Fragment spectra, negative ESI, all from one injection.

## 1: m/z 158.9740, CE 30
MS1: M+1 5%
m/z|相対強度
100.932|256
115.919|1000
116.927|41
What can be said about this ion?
Likely inorganic or metal-containing ion. It comes off at 9.7 min.

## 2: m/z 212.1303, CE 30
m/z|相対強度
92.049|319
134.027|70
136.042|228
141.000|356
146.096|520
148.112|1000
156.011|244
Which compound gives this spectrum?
Neutral losses: CH2O2 + H2O to 148.112. The spectrum may be mixed. It comes off at 9.7 min.

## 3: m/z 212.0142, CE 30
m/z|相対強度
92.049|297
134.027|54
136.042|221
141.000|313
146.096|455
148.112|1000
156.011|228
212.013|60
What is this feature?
Unassigned. The spectrum may be mixed. It comes off at 9.7 min.

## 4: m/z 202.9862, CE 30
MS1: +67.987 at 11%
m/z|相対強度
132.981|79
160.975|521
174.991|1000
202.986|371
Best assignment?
Ranked ion formulas (unconfirmed): C6H4ClN2O4- 0.14. It comes off at 9.7 min.

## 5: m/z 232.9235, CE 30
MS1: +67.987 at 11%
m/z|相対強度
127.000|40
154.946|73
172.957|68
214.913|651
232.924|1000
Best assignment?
Likely inorganic or metal-containing ion. It comes off at 9.7 min.

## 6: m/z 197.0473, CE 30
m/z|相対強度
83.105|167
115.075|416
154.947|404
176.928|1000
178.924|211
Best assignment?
Likely inorganic or metal-containing ion. A better scan would help confirm this. It comes off at 9.7 min.

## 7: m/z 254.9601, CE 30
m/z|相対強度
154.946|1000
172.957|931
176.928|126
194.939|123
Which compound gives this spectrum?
Likely inorganic or metal-containing ion. The spectrum may be mixed. It comes off at 9.8 min.

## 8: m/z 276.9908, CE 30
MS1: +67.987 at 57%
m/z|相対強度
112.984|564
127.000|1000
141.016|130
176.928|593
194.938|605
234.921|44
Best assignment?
Likely inorganic or metal-containing ion. It comes off at 9.8 min.

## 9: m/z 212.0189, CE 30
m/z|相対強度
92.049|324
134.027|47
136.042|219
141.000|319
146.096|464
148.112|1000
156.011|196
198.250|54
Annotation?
Unknown. The spectrum may be mixed. It comes off at 9.8 min.

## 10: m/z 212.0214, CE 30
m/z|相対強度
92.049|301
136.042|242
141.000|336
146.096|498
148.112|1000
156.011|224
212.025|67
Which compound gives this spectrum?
Unassigned. The spectrum may be mixed. It comes off at 9.8 min.

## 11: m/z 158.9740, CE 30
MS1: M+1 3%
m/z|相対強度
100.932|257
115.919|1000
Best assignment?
Likely inorganic or metal-containing ion. It comes off at 9.8 min.

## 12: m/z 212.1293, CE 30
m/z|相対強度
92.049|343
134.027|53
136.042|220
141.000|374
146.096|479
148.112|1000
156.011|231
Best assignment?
Neutral losses: CH2O2 + H2O to 148.112. The spectrum may be mixed. It comes off at 9.8 min.

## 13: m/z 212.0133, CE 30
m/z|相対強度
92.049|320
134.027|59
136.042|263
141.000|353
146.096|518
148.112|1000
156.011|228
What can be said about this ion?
No confident match or formula. The spectrum may be mixed. It comes off at 9.8 min.

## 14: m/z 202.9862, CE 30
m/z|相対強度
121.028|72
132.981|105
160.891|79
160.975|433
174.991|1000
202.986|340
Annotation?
Ranked ion formulas (unconfirmed): C6H4ClN2O4- 0.14. It comes off at 9.8 min.

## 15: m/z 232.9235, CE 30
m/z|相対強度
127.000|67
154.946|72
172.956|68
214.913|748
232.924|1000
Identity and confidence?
Likely inorganic or metal-containing ion. It comes off at 9.8 min.

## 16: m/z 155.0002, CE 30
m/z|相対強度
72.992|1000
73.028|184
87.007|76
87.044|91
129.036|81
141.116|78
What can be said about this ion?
No annotation. The spectrum may be mixed. It comes off at 9.8 min.

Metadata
Source: Homo sapiens
Mass spectrometer: Thermo Q Exactive Plus Orbitrap
Method: CSH, negative mode
Time: time point 1
Material: jejunum lumen supernatant
This injection: factor: Time point 1
Project: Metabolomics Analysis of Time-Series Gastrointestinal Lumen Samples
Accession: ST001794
